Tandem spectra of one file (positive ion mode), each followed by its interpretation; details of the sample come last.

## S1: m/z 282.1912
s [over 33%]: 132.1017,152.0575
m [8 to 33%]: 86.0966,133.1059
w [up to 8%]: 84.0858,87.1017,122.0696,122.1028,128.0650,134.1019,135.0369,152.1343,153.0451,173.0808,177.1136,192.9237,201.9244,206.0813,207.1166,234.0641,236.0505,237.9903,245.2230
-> Ion C12H28NO6+, likely [M+H]+ of C12H27NO6; structure open. A better scan would help confirm this. Confidence 0.71. Elutes at 0.5 min.
Chance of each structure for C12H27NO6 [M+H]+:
OCCOCCOCCOCCN(CCO)CCO, p=0.12
OCCOCCNCCOCCOCCOCCO, p=0.04
other, p=0.84

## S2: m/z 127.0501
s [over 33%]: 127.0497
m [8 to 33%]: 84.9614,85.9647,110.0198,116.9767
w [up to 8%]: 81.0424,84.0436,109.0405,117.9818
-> Losses from the precursor: H2O to 109.0405, HNCO to 84.0436. Composition C5H7N2O2+; not identified further. Elutes at 0.5 min.

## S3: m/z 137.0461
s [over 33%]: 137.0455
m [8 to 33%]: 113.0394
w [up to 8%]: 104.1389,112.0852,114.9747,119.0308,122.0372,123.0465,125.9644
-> Best ion formula, uncertain: C5H5N4O+. A better scan would help confirm this. Elutes at 0.5 min.

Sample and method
Organism or sample type: Homo sapiens
Acquired on: maXis impact HD
Preparation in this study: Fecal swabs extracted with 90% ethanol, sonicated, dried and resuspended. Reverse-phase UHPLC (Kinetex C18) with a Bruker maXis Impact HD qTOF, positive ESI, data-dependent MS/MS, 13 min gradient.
Material: stool (fecal swab)
Extract: 90% ethanol-water
Method: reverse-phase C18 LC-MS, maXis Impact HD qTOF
Title: American Gut Phase 1 - Metabolomics
Tags: human, stool, fecal, metabolome
Accession: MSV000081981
